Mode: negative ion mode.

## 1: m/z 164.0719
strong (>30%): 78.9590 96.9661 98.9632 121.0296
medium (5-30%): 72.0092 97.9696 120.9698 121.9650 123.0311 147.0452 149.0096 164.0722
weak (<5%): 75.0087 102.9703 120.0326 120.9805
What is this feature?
The ion is C9H10NO2-. The spectrum may be mixed. It comes off at 341 s. CE 30.

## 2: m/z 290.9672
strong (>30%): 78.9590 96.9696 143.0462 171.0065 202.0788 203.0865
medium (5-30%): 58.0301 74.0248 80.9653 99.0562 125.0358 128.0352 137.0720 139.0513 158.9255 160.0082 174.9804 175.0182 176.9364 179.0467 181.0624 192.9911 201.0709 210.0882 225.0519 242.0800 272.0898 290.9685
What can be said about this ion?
The ion is C5H9O10P2-. A better scan would help confirm this. Some main peaks are unassigned, so the spectrum may be mixed. The spectrum may be mixed. It comes off at 342 s. CE 30.

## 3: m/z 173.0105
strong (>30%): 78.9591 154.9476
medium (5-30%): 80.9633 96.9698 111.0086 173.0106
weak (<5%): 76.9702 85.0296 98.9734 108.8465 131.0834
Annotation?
Likely inorganic or metal-containing ion. (p = 0.80). It comes off at 342 s. CE 30.

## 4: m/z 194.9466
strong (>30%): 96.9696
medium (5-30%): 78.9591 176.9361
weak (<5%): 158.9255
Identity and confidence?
Likely inorganic or metal-containing ion. (p = 0.80). It comes off at 342 s. CE 30.

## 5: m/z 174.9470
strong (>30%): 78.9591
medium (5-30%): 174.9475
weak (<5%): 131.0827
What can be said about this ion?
Likely inorganic or metal-containing ion. A better scan would help confirm this. (p = 0.78). It comes off at 342 s. CE 30.

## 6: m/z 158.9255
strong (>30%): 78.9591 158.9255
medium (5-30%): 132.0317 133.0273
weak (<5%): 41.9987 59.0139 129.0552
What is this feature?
The ion at 78.9591 would be the monomer if this is a proton-bound dimer. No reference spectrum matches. Formula: undetermined. Precursor loses HPO3 to 78.9591. It comes off at 343 s. CE 30.

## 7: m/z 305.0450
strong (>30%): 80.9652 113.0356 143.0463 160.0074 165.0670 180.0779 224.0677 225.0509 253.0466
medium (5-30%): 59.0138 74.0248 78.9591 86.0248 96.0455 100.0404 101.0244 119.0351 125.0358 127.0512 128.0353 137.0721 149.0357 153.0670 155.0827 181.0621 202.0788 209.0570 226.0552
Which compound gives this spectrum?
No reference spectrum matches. Formula: undetermined. By mass alone: 155.0827 C7H11N2O2-, 153.0670 C7H9N2O2-, 143.0463 C5H7N2O3-, 137.0721 C7H9N2O-, 128.0353 C5H6NO3-, 127.0512 C5H7N2O2-, 125.0358 C5H5N2O2-, 119.0351 C4H7O4-, 113.0356 C4H5N2O2-, 101.0244 C4H5O3-, 100.0404 C4H6NO2-, 96.0455 C5H6NO-, 86.0248 C3H4NO2-, 74.0248 C2H4NO2-, 59.0138 C2H3O2-. Commonly read as 74.0248 (glycinate), though other structures fit. It comes off at 343 s. CE 30.

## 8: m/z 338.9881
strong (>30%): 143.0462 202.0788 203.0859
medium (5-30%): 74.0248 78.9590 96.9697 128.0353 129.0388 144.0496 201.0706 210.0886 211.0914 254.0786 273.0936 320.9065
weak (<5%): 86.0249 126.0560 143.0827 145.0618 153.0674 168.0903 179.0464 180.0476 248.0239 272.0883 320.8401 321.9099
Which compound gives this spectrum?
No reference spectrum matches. Formula: undetermined. By mass alone: 143.0462 C5H7N2O3-, 128.0353 C5H6NO3-, 74.0248 C2H4NO2-. The spectrum may be mixed. It comes off at 343 s. CE 30.

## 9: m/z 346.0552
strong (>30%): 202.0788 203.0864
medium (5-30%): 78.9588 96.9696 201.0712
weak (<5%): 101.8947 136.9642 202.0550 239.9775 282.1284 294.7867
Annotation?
Best ion formula, uncertain: C10H13N5O7P-. Some main peaks are unassigned, so the spectrum may be mixed. It comes off at 343 s. CE 30.

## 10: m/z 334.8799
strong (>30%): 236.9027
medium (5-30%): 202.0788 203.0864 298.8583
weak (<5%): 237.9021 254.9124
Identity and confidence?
Likely inorganic or metal-containing ion. (p = 0.80). It comes off at 344 s. CE 30.

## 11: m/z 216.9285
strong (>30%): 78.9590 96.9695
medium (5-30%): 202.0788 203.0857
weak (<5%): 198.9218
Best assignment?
Likely inorganic or metal-containing ion. (p = 0.80). It comes off at 344 s. CE 30.

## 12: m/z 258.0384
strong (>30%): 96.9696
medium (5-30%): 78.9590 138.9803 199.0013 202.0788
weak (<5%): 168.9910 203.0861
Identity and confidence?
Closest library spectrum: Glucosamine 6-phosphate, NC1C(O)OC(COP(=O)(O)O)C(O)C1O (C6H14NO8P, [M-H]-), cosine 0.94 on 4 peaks; too weak to name it. Formula: undetermined. The spectrum may be mixed. It comes off at 344 s. CE 30.

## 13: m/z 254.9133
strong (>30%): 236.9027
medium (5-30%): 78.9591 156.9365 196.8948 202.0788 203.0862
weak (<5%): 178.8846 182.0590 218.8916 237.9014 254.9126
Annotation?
Likely inorganic or metal-containing ion. (p = 0.80). It comes off at 344 s. CE 30.

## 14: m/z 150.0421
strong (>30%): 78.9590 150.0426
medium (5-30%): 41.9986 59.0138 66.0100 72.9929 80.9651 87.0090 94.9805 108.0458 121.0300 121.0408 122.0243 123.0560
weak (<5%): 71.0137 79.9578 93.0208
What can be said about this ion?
Ion C5H4N5O-, likely [M-H]- of C5H5N5O; structure open. It comes off at 344 s. CE 30.

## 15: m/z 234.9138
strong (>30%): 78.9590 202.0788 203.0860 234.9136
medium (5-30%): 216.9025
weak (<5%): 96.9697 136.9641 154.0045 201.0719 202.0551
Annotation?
Likely inorganic or metal-containing ion. (p = 0.80). It comes off at 344 s. CE 30.

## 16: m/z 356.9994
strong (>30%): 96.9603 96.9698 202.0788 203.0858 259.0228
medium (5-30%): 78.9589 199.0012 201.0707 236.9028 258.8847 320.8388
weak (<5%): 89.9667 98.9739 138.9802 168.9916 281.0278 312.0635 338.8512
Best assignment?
The ion is C6H15O13P2-. A better scan would help confirm this. Some main peaks are unassigned, so the spectrum may be mixed. It comes off at 344 s. CE 30.

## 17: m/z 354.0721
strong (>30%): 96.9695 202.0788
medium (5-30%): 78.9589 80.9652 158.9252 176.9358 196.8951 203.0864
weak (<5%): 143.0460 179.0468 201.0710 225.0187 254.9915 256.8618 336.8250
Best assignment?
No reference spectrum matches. Tentative formulas, best first: C17H15ClF2NO3-, score 0.16. It comes off at 345 s. CE 30.

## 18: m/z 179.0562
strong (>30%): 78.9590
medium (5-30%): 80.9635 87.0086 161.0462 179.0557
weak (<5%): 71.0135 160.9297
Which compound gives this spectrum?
Best ion formula, uncertain: C6H11O6-. Some main peaks are unassigned, so the spectrum may be mixed. The spectrum may be mixed. It comes off at 345 s. CE 30.

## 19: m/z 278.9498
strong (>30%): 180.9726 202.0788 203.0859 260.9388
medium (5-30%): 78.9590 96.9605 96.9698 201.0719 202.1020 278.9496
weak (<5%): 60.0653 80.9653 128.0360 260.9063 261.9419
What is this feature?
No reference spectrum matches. Formula: undetermined. Precursor loses H2O to 260.9388, H3PO4 to 180.9726. It comes off at 345 s. CE 30.

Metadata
Mass spectrometer: Thermo Orbitrap Exploris 120
Study design: Untargeted metabolomics of wild-type and CRISPR TIGAR-knockout HT-29 Cl.16E goblet-like colon cells grown in bicarbonate-free DMEM with dialyzed serum. The design compares knockout with wild type, three biological replicates each, to see effects on the pentose phosphate pathway.
Sample metadata: run type: pooled QC; material: Tumor cells; chromatography: HILIC; ACQUITY UPLC BEH Amide (150 x 2.1 mm, 1.7 μm)
Title: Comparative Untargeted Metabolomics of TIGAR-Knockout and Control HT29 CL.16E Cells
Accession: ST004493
